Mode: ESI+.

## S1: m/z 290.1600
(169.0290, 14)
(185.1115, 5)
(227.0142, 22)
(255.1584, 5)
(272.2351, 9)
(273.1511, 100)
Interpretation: Composition C13H24NO6+; not identified further. This scan alone may not settle the call. Much of the strong signal is not assigned to this ion. Eluted at 0.2 min.

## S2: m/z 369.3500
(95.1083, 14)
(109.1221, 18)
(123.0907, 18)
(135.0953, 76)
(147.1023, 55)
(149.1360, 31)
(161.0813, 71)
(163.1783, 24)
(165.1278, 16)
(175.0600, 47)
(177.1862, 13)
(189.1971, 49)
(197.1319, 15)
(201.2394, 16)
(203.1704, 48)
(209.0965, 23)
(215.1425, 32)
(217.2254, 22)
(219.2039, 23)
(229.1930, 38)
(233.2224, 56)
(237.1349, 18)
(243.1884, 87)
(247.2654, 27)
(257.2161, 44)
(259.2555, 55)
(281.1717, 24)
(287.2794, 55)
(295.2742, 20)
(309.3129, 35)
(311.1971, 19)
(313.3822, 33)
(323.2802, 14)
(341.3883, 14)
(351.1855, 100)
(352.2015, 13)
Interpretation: Composition C27H45+; not identified further. This scan alone may not settle the call. Much of the strong signal is not assigned to this ion. Eluted at 0.2 min.

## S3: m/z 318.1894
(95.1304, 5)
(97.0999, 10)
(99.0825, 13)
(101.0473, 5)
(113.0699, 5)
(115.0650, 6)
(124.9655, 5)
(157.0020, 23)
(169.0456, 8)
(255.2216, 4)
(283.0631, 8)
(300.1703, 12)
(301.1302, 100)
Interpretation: Composition C15H28NO6+; not identified further. This scan alone may not settle the call. Much of the strong signal is not assigned to this ion. Eluted at 0.7 min.

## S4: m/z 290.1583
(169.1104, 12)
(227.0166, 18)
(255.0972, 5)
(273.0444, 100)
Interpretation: Composition C13H24NO6+; not identified further. This scan alone may not settle the call. Much of the strong signal is not assigned to this ion. Eluted at 1.0 min.

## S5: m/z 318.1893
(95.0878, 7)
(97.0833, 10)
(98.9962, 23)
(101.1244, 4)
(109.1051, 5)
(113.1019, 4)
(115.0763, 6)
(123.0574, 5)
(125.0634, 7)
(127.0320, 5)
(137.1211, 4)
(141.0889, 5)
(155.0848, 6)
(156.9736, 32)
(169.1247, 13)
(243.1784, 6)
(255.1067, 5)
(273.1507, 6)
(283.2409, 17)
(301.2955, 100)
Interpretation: Composition C15H28NO6+; not identified further. This scan alone may not settle the call. Much of the strong signal is not assigned to this ion. Eluted at 1.8 min.

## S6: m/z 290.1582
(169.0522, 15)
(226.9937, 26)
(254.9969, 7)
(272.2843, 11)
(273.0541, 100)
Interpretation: Composition C13H24NO6+; not identified further. This scan alone may not settle the call. Much of the strong signal is not assigned to this ion. Eluted at 1.8 min.

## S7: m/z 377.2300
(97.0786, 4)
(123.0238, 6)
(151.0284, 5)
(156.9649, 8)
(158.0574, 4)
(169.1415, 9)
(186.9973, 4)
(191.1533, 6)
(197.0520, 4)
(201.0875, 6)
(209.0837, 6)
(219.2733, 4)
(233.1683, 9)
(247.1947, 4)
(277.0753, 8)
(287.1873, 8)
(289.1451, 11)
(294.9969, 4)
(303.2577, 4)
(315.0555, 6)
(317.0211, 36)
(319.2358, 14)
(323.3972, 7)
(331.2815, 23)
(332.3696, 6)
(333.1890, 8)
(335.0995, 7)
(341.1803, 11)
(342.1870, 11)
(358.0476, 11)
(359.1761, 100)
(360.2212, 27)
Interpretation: Ion formula probably C22H33O5+. This scan alone may not settle the call. Much of the strong signal is not assigned to this ion. Eluted at 1.9 min.

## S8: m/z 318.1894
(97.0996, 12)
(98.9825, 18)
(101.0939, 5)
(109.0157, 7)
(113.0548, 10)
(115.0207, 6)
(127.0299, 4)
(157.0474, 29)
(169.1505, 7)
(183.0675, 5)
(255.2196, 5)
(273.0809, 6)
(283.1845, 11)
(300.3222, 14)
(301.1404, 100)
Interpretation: Composition C15H28NO6+; not identified further. This scan alone may not settle the call. Much of the strong signal is not assigned to this ion. Eluted at 3.4 min.

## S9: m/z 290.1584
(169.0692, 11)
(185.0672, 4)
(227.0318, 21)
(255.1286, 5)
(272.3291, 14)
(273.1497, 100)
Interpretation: Composition C13H24NO6+; not identified further. This scan alone may not settle the call. Much of the strong signal is not assigned to this ion. Eluted at 3.9 min.

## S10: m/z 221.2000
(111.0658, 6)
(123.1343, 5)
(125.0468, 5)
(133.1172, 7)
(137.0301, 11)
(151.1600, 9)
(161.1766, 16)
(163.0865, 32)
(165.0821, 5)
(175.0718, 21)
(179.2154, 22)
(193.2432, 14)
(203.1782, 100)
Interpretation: Formula: undetermined. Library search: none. Eluted at 4.6 min.

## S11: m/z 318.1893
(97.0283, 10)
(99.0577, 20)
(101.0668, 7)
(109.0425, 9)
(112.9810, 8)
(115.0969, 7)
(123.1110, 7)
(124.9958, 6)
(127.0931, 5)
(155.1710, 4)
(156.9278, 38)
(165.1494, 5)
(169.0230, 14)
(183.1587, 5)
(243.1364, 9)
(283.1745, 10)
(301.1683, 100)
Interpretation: Composition C15H28NO6+; not identified further. This scan alone may not settle the call. Much of the strong signal is not assigned to this ion. Eluted at 4.9 min.

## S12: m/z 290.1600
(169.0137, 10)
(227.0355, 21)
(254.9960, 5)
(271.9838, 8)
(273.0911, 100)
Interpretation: Composition C13H24NO6+; not identified further. This scan alone may not settle the call. Much of the strong signal is not assigned to this ion. Eluted at 5.2 min.

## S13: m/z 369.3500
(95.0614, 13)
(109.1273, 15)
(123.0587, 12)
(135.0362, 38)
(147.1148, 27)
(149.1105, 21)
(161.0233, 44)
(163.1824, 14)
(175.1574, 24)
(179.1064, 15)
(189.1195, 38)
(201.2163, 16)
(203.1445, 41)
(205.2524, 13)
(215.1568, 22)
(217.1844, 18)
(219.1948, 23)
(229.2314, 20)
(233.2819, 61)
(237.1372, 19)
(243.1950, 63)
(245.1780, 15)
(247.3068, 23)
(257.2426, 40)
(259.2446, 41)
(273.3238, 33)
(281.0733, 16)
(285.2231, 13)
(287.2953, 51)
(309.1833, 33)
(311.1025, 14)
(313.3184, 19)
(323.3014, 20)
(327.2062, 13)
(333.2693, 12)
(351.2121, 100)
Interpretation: Composition C27H45+; not identified further. This scan alone may not settle the call. Much of the strong signal is not assigned to this ion. Eluted at 5.5 min.

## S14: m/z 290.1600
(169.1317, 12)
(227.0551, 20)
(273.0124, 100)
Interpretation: Composition C13H24NO6+; not identified further. This scan alone may not settle the call. Much of the strong signal is not assigned to this ion. Eluted at 5.7 min.

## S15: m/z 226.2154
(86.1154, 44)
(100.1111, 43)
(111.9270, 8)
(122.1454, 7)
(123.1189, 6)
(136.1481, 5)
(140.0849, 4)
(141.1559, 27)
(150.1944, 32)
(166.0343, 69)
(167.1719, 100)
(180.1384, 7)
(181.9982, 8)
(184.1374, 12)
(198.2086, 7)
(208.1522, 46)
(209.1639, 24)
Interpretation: Ion formula probably C14H28NO+. This scan alone may not settle the call. Much of the strong signal is not assigned to this ion. Eluted at 6.6 min.

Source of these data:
Acquired on: LTQ Velos ETD
Study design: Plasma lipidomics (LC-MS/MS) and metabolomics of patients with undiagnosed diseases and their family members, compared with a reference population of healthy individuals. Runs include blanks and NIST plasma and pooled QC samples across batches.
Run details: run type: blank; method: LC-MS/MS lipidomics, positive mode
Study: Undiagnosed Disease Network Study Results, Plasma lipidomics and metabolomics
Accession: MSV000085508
